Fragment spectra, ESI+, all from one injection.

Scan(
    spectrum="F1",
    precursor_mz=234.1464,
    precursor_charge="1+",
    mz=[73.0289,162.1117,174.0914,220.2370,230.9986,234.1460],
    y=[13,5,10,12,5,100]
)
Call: The ion is C12H21NNaO2+. This ion alone may not settle the call. RT = 6.1 min

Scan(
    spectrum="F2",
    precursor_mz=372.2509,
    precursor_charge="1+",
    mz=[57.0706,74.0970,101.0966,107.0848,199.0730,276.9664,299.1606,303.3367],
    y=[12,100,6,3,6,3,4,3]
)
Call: Low-mass fragments fit 101.0966 C6H13O+, 74.0970 C4H12N+. RT = 7.1 min

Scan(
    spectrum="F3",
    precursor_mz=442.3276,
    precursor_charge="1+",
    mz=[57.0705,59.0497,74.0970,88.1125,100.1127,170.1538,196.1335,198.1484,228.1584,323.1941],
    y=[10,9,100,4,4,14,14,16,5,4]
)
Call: Ion formula probably C23H44N3O5+. This spectrum alone may not be enough to confirm it. Confidence 0.76. RT = 6.4 min.
Fragment ions: 57.0705: C4H9+; 59.0497: C3H7O+; 74.0970: C4H12N+; 88.1125: C5H14N+; 170.1538: C10H20NO+; 196.1335: C11H18NO2+; 198.1484: C11H20NO2+

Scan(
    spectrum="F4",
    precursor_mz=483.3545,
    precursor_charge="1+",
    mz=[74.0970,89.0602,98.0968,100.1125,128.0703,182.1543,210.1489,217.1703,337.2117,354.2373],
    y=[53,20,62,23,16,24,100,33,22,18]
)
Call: Ion C25H47N4O5+, likely [M+H]+ of C25H46N4O5; structure open. Confidence 0.82. RT = 4.8 min.
Fragment ions: 74.0970: C4H12N+; 98.0968: C6H12N+; 100.1125: C6H14N+; 128.0703: C6H10NO2+; 182.1543: C11H20NO+; 210.1489: C12H20NO2+; 217.1703: C14H21N2+

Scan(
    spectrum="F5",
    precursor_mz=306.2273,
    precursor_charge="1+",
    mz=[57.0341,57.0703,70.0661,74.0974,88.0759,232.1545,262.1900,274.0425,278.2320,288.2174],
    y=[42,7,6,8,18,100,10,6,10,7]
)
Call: Ion C15H32NO5+, likely [M+H]+ of C15H31NO5; structure open. Confidence 0.80. RT = 6.5 min.
Fragment ions: 57.0341: C3H5O+; 57.0703: C4H9+; 70.0661: C4H8N+; 74.0974: C4H12N+; 88.0759: C4H10NO+; 232.1545: C11H22NO4+ loss of C4H10O; 288.2174: C15H30NO4+ loss of H2O
Possible structures for C15H31NO5 [M+H]+ (probability): 14% CCCCOCC(O)CN(C=O)CC(O)COCCCC (in silico); 86% not listed

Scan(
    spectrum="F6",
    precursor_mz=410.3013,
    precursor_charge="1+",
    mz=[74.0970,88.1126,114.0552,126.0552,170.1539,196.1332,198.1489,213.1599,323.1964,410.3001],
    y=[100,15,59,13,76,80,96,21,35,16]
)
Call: Ion formula probably C22H40N3O4+. Confidence 0.78. RT = 6.8 min.
Fragment ions: 74.0970: C4H12N+; 88.1126: C5H14N+; 114.0552: C5H8NO2+; 126.0552: C6H8NO2+; 170.1539: C10H20NO+; 196.1332: C11H18NO2+; 198.1489: C11H20NO2+; 213.1599: C11H21N2O2+ loss of C11H19NO2; 323.1964: C17H27N2O4+ loss of C5H13N; 410.3001: precursor

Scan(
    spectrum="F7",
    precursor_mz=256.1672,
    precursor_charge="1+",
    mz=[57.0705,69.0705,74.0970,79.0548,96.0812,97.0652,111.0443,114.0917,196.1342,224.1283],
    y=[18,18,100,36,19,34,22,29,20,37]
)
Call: Low-mass fragments fit 114.0917 C6H12NO+, 111.0443 C6H7O2+, 97.0652 C6H9O+, 96.0812 C6H10N+, 79.0548 C6H7+, 74.0970 C4H12N+, 69.0705 C5H9+. RT = 4.5 min

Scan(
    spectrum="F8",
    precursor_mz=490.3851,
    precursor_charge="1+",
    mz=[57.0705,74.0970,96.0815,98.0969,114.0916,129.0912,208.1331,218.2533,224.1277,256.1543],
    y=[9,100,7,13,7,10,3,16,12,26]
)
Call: Low-mass fragments fit 129.0912 C7H13O2+, 114.0916 C6H12NO+, 98.0969 C6H12N+, 96.0815 C6H10N+, 74.0970 C4H12N+. Ranked ion formulas (unconfirmed): C25H52N3O6+ (62% of fragment height). RT = 6.0 min

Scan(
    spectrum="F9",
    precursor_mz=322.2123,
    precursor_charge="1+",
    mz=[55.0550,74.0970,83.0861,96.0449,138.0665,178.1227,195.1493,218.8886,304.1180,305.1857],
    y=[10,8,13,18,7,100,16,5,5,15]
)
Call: Ion formula probably C17H28N3O3+. Confidence 0.77. RT = 3.5 min.
Fragment ions: 55.0550: C4H7+; 74.0970: C4H12N+; 83.0861: C6H11+; 96.0449: C5H6NO+; 138.0665: C6H8N3O+ loss of C11H20O2; 178.1227: C11H16NO+ loss of C6H12N2O2; 195.1493: C11H19N2O+ loss of C6H9NO2

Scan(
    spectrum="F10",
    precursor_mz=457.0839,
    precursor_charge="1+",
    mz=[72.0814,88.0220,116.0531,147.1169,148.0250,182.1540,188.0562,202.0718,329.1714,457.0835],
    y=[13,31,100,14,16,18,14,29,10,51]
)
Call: Low-mass fragments fit 147.1169 C11H15+, 72.0814 C4H10N+. RT = 4.9 min

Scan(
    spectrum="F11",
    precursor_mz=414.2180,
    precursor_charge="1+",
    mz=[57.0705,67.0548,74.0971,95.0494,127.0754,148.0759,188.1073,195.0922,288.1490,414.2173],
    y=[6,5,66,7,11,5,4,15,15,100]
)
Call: Low-mass fragments fit 127.0754 C7H11O2+, 95.0494 C6H7O+, 74.0971 C4H12N+, 67.0548 C5H7+. Ranked ion formulas (unconfirmed): C26H28N3O2+ (73% of fragment height). RT = 6.8 min

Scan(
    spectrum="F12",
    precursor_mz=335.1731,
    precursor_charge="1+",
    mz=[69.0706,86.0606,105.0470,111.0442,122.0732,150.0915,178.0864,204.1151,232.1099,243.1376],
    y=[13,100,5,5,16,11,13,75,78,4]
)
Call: Likely calcium adduct ion: CaC12H29N3O5+. Confidence 0.53. RT = 4.6 min

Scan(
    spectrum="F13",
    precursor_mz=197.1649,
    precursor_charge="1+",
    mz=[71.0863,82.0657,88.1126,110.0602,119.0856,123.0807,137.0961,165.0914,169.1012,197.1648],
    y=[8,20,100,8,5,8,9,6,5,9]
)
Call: Ion C11H21N2O+, likely [M+H]+ of C11H20N2O; structure open. Confidence 0.75. RT = 5.6 min.
Fragment ions: 71.0863: C5H11+ loss of C6H10N2O; 82.0657: C5H8N+ loss of C6H13NO; 88.1126: C5H14N+ loss of C6H7NO; 110.0602: C6H8NO+ loss of C5H13N; 119.0856: C9H11+ loss of C2H10N2O; 123.0807: C8H11O+ loss of C3H10N2; 137.0961: C9H13O+ loss of C2H8N2; 197.1648: precursor

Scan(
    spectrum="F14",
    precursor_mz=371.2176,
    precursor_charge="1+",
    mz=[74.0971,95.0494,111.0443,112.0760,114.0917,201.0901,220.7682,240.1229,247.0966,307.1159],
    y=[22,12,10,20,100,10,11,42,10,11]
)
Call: Ion formula probably C18H31N2O6+. Confidence 0.56. RT = 3.4 min.
Fragment ions: 74.0971: C4H12N+; 95.0494: C6H7O+; 111.0443: C6H7O2+; 112.0760: C6H10NO+; 114.0917: C6H12NO+; 240.1229: C12H18NO4+ loss of C6H13NO2

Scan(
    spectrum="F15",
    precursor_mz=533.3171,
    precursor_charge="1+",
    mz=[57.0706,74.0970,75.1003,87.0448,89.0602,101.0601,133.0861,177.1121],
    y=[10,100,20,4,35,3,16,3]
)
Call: The ion is C23H49O13+. A better scan would help confirm this. Much of the strong signal is not assigned to this ion. RT = 3.3 min

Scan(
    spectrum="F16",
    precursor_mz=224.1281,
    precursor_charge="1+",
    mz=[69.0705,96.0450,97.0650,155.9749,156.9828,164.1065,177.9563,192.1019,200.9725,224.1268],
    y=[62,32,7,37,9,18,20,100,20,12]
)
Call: The ion is C12H18NO3+. A better scan would help confirm this. Confidence 0.98. RT = 4.6 min.
Fragment ions: 69.0705: C5H9+ loss of C7H9NO3; 96.0450: C5H6NO+ loss of C7H12O2; 97.0650: C6H9O+ loss of C6H9NO2; 164.1065: C10H14NO+ loss of C2H4O2; 192.1019: C11H14NO2+ loss of CH4O; 224.1268: precursor

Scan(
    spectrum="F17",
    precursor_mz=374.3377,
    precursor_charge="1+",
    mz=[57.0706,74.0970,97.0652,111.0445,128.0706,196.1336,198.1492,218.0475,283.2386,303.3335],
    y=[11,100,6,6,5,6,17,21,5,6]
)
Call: Ion formula probably C20H44N3O3+. This ion alone may not settle the call. Confidence 0.70. RT = 5.3 min.
Fragment ions: 57.0706: C4H9+; 74.0970: C4H12N+; 97.0652: C6H9O+; 111.0445: C6H7O2+; 128.0706: C6H10NO2+; 196.1336: C11H18NO2+ loss of C9H26N2O; 198.1492: C11H20NO2+ loss of C9H24N2O

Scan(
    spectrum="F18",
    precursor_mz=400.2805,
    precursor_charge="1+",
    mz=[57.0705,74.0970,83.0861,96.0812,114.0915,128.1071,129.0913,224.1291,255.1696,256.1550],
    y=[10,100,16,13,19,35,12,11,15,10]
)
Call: Ion formula probably C20H38N3O5+. Confidence 0.56. RT = 4.8 min.
Fragment ions: 57.0705: C4H9+; 74.0970: C4H12N+; 83.0861: C6H11+; 96.0812: C6H10N+; 114.0915: C6H12NO+; 128.1071: C7H14NO+; 129.0913: C7H13O2+; 224.1291: C12H18NO3+ loss of C8H20N2O2; 256.1550: C13H22NO4+ loss of C7H16N2O

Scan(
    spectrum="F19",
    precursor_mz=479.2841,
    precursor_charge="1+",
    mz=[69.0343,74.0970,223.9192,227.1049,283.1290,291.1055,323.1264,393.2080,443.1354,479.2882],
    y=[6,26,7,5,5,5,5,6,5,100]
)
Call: Low-mass fragments fit 74.0970 C4H12N+. RT = 3.3 min

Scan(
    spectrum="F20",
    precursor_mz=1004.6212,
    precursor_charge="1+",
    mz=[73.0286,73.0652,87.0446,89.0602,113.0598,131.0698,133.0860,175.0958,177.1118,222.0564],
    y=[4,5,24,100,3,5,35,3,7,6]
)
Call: Likely OCCOCCOCCOCCOCCOCCOCCOCCOCCOCCOCCOCCOCCOCCOCCOCCOCCOCCOCCOCCOCCOCCO (C44H90O23, [M+NH4]+). Likely class: Organooxygen compounds. Confidence 0.74. RT = 4.9 min.
Fragment ions: 73.0652: C4H9O+; 87.0446: C4H7O2+; 89.0602: C4H9O2+ (*CCOCCO); 131.0698: C6H11O3+; 133.0860: C6H13O3+ (*CCOCCOCCO); 177.1118: C8H17O4+ (*CCOCCOCCOCCO); 222.0564: C14H8NO2+
Possible structures for C44H90O23 [M+NH4]+ (probability): 74% OCCOCCOCCOCCOCCOCCOCCOCCOCCOCCOCCOCCOCCOCCOCCOCCOCCOCCOCCOCCOCCOCCO; 26% not listed

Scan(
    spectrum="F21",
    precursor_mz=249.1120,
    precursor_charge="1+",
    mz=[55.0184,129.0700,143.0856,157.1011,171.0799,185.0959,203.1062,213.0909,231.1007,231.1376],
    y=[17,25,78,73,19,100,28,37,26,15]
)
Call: Ion C14H17O4+, likely [M+H]+ of C14H16O4; structure open. Confidence 0.79. RT = 6.5 min.
Fragment ions: 55.0184: C3H3O+ loss of C11H14O3; 129.0700: C10H9+ loss of C4H8O4; 143.0856: C11H11+ loss of C3H6O4; 157.1011: C12H13+ loss of C2H4O4; 185.0959: C13H13O+ loss of CH2O2 + H2O; 203.1062: C13H15O2+ loss of CH2O2; 213.0909: C14H13O2+ loss of 2 H2O

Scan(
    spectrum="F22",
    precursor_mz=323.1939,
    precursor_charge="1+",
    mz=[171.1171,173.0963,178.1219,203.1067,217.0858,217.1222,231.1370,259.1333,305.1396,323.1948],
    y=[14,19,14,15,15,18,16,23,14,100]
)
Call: Ion C15H28N2NaO4+, likely [M+Na]+ of C15H28N2O4; structure open. Likely class: Carboxylic acids and derivatives. This ion alone may not settle the call. Confidence 0.93. RT = 4.6 min.
Fragment ions: 171.1171: C13H15+ loss of C2H13N2NaO4; 173.0963: C12H13O+ loss of C3H15N2NaO3; 203.1067: C13H15O2+ loss of C2H13N2NaO2; 217.1222: C14H17O2+ loss of CH11N2NaO2; 231.1370: C13H20NaO2+ loss of C2H8N2O2; 323.1948: precursor

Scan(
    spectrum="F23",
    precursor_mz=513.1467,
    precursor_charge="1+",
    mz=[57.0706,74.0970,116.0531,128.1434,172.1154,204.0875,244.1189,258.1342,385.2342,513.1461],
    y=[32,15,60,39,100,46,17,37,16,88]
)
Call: Low-mass fragments fit 128.1434 C8H18N+, 74.0970 C4H12N+. RT = 6.7 min

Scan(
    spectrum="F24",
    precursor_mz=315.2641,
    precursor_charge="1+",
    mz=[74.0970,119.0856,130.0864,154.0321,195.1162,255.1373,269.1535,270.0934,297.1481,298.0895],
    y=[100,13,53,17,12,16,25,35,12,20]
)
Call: Ion formula probably C17H35N2O3+. This spectrum alone may not be enough to confirm it. Confidence 0.63. RT = 7.0 min.
Fragment ions: 74.0970: C4H12N+; 119.0856: C9H11+ loss of C8H24N2O3; 130.0864: C6H12NO2+ loss of C11H23NO
Possible structures for C17H34N2O3 [M+H]+ (probability): 28% 2-[3-(decanoylamino)propyl-dimethylazaniumyl]acetate, CCCCCCCCCC(=O)NCCC[N+](C)(C)CC(=O)[O-]; 72% not listed

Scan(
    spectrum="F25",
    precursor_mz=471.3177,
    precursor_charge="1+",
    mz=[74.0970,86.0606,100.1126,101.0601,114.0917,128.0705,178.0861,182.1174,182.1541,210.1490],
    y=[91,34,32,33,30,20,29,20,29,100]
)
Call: Ion formula probably C23H43N4O6+. This spectrum alone may not be enough to confirm it. Confidence 0.70. RT = 3.9 min.
Fragment ions: 74.0970: C4H12N+; 86.0606: C4H8NO+; 100.1126: C6H14N+; 101.0601: C5H9O2+; 114.0917: C6H12NO+; 128.0705: C6H10NO2+; 178.0861: C10H12NO2+; 182.1174: C10H16NO2+; 182.1541: C11H20NO+; 210.1490: C12H20NO2+

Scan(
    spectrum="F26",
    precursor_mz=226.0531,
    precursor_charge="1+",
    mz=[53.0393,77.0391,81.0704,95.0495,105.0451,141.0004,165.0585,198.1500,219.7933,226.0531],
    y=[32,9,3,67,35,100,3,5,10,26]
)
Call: Ion formula probably C10H12NO3S+. Confidence 0.80. RT = 5.9 min.
Fragment ions: 53.0393: C4H5+ loss of C6H7NO3S; 77.0391: C6H5+ loss of C4H7NO3S; 95.0495: C6H7O+ loss of C4H5NO2S; 141.0004: C6H5O2S+ loss of C4H7NO; 226.0531: precursor

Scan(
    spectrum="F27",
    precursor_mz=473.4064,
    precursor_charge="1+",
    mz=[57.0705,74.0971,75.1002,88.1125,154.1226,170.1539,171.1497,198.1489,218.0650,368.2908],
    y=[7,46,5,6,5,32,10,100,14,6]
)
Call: Low-mass fragments fit 171.1497 C9H19N2O+, 88.1125 C5H14N+, 74.0971 C4H12N+, 57.0705 C4H9+. RT = 6.2 min

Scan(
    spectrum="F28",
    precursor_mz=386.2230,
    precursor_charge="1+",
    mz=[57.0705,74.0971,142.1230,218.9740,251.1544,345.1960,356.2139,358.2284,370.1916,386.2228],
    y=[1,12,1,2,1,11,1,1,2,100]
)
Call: Neutral losses: CO to 358.2284. Low-mass fragments fit 142.1230 C8H16NO+, 74.0971 C4H12N+. RT = 6.1 min

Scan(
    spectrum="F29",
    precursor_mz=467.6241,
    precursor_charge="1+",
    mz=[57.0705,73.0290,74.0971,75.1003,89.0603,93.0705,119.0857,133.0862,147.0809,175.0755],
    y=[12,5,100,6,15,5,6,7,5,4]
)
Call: Low-mass fragments fit 133.0862 C6H13O3+, 119.0857 C9H11+, 93.0705 C7H9+, 89.0603 C4H9O2+, 74.0971 C4H12N+, 73.0290 C3H5O2+. Possible markers: 89.0603 (polyethylene glycol unit). RT = 5.5 min

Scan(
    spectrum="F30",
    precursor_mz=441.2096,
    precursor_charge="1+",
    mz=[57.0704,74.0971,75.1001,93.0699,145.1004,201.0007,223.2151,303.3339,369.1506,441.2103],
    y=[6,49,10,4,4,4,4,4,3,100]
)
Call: Low-mass fragments fit 93.0699 C7H9+, 74.0971 C4H12N+, 57.0704 C4H9+. RT = 6.8 min

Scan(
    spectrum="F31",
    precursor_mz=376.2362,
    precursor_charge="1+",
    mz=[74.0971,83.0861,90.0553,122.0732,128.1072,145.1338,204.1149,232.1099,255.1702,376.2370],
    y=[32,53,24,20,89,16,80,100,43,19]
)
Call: Low-mass fragments fit 145.1338 C7H17N2O+, 128.1072 C7H14NO+, 90.0553 C3H8NO2+, 83.0861 C6H11+. RT = 5.4 min

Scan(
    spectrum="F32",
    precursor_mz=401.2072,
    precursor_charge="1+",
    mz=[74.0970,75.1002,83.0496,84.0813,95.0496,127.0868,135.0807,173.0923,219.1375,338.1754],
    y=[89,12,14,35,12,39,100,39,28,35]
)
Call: Ion formula probably C22H29N2O5+. Confidence 0.57. RT = 5.6 min.
Fragment ions: 74.0970: C4H12N+; 83.0496: C5H7O+; 84.0813: C5H10N+; 95.0496: C6H7O+; 127.0868: C6H11N2O+; 135.0807: C9H11O+; 173.0923: C7H13N2O3+; 338.1754: C21H24NO3+ loss of CH5NO2
Possible structures for C22H28N2O5 [M+H]+ (probability): 13% CCOc1ccc(CC(C)(C)NCC(O)c2cc(O)cc3c2OCC(=O)N3)cc1; 87% not listed

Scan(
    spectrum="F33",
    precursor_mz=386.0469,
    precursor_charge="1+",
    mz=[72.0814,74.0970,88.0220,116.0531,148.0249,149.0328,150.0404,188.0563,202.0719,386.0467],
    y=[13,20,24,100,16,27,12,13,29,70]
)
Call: Low-mass fragments fit 74.0970 C4H12N+, 72.0814 C4H10N+. Ranked ion formulas (unconfirmed): C14H16N3O6S2+ (77% of fragment height). RT = 6.2 min

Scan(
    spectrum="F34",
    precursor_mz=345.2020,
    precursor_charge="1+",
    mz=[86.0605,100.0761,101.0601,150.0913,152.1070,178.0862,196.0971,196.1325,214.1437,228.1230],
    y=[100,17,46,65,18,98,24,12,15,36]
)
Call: Ion C16H29N2O6+, likely [M+H]+ of C16H28N2O6; structure open. Confidence 0.96. RT = 3.7 min.
Fragment ions: 86.0605: C4H8NO+; 100.0761: C5H10NO+; 101.0601: C5H9O2+; 150.0913: C9H12NO+ loss of C7H17NO5; 152.1070: C9H14NO+ loss of C7H15NO5; 178.0862: C10H12NO2+ loss of C6H17NO4; 196.0971: C10H14NO3+ loss of C6H15NO3; 214.1437: C11H20NO3+ loss of C5H9NO3; 228.1230: C11H18NO4+ loss of C5H11NO2
Possible structures for C16H28N2O6 [M+H]+ (probability): 24% O=C(O)CCCNC(=O)CCCCCCC(=O)NCCCC(=O)O; 5% COC(=O)CCCNC(=O)CCCCC(=O)NCCCC(=O)OC (in silico); 3% CC(C)C(NC(=O)CCCCC(=O)NC(C(=O)O)C(C)C)C(=O)O; 68% not listed

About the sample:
Source given for the study: environmental samples
MS platform: Q Exactive
Method: LC-MS/MS positive mode, Q Exactive
Setting: shipboard incubation experiment
Material: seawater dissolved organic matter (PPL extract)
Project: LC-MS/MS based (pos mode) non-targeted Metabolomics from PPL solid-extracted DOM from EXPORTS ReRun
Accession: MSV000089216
